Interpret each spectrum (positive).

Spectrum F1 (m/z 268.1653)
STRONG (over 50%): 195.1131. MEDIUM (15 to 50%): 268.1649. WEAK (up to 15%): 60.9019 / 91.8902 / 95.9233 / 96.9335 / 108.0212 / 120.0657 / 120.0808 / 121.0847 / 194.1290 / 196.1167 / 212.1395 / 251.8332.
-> Likely formula C13H21N3O3 ([M+H]+, ion C13H22N3O3+). Confidence 0.76. Observed at 1.6 min.
Annotated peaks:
  268.1649 precursor
  212.1395 C10H18N3O2+ (loss of C3H4O)
  195.1131 C10H15N2O2+ (loss of C3H7NO)
  194.1290 C10H16N3O+ (loss of C3H6O2)
  120.0808 C8H10N+ (loss of C5H12N2O3)

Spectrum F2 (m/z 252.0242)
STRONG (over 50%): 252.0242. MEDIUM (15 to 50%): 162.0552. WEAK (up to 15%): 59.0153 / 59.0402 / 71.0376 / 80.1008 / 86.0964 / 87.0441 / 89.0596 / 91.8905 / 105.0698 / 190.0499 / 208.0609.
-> Unknown. Observed at 2.0 min.

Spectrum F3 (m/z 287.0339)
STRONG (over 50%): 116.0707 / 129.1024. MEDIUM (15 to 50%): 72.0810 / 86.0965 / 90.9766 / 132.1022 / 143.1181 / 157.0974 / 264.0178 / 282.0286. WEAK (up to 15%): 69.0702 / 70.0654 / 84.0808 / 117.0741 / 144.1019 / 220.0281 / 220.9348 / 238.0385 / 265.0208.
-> Fragments with one fitting formula: 86.0965 C5H12N+, 72.0810 C4H10N+, 70.0654 C4H8N+. Commonly read as 86.0965 (leucine or isoleucine immonium), though other structures fit. Observed at 2.0 min.

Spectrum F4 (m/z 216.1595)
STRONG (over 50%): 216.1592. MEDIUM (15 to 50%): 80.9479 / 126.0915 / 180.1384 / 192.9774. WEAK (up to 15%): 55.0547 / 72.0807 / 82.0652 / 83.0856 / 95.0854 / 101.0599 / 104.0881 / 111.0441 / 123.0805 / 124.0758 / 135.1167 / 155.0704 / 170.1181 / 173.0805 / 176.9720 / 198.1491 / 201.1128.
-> Best ion formula, uncertain: C11H22NO3+. This spectrum alone may not be enough to confirm it. Confidence 0.84. Observed at 2.6 min.
Annotated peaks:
  216.1592 precursor
  198.1491 C11H20NO2+ (loss of H2O)
  180.1384 C11H18NO+ (loss of 2 H2O)
  170.1181 C9H16NO2+ (loss of C2H6O)
  135.1167 C10H15+ (loss of CH7NO3)
  126.0915 C7H12NO+ (loss of C4H10O2)
  123.0805 C8H11O+ (loss of C3H11NO2)
  111.0441 C6H7O2+ (loss of C5H15NO)
  101.0599 C5H9O2+ (loss of C6H13NO)
  95.0854 C7H11+ (loss of C4H11NO3)
  83.0856 C6H11+ (loss of C5H11NO3)
  82.0652 C5H8N+ (loss of C6H14O3)
  72.0807 C4H10N+ (loss of C7H12O3)
  55.0547 C4H7+ (loss of C7H15NO3)

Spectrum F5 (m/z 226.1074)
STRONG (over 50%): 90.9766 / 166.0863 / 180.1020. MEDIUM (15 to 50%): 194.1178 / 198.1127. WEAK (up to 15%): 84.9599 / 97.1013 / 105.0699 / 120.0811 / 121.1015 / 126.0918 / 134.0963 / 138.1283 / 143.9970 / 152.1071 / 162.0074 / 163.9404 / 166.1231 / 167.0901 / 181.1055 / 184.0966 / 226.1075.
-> Likely formula C11H15NO4 ([M+H]+, ion C11H16NO4+). Confidence 0.75. Observed at 2.6 min.
Annotated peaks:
  226.1075 precursor
  198.1127 C10H16NO3+ (loss of CO)
  184.0966 C9H14NO3+ (loss of C2H2O)
  180.1020 C10H14NO2+ (loss of CH2O2)
  166.0863 C9H12NO2+ (loss of C2H4O2)
  152.1071 C9H14NO+ (loss of C2H2O3)
  138.1283 C9H16N+ (loss of C2O4)
  134.0963 C9H12N+ (loss of C2H4O4)
  126.0918 C7H12NO+ (loss of C4H4O3)
  121.1015 C9H13+ (loss of C2H3NO4)
  120.0811 C8H10N+ (loss of C3H6O4)
  105.0699 C8H9+ (loss of C3H7NO4)
  97.1013 C7H13+ (loss of C4H3NO4)

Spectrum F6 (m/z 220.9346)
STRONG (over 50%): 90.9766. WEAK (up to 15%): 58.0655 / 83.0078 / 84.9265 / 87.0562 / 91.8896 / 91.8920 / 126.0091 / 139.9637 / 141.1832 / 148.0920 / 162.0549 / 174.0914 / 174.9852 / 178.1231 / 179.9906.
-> Reads as inorganic or metal-containing ion. Confidence 0.80. Observed at 2.8 min.

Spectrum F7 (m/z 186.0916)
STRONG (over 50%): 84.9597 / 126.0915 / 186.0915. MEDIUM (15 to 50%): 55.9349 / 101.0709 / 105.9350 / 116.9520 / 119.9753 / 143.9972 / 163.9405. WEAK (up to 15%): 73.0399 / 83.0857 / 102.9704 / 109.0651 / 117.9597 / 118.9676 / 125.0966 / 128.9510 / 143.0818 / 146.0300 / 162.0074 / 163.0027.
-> No confident match or formula. Observed at 2.9 min.

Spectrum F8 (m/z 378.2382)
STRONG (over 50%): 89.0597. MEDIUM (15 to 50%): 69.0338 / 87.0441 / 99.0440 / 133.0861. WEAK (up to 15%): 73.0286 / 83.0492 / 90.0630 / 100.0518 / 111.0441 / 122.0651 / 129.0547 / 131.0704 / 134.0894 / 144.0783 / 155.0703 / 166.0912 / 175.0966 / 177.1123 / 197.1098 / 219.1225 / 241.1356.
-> Tentatively Leu-Val-Phe, CC(C)CC(N)C(=O)NC(C(=O)NC(Cc1ccccc1)C(=O)O)C(C)C or a related isomer (C20H31N3O4, [M+H]+). Confidence 0.50. Observed at 2.9 min.
Annotated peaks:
  175.0966 C8H15O4+
  155.0703 C8H11O3+
  131.0704 C6H11O3+
  111.0441 C6H7O2+
  99.0440 C5H7O2+
  87.0441 C4H7O2+
  83.0492 C5H7O+
  73.0286 C3H5O2+
  69.0338 C4H5O+

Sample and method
Source: Homo sapiens
Instrument: Q Exactive
Study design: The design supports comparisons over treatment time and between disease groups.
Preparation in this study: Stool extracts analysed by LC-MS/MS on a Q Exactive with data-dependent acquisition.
Time: week 6
Material: feces
Clinical group: ulcerative colitis
Dataset: Untargeted Metabolomics Samples UCSD
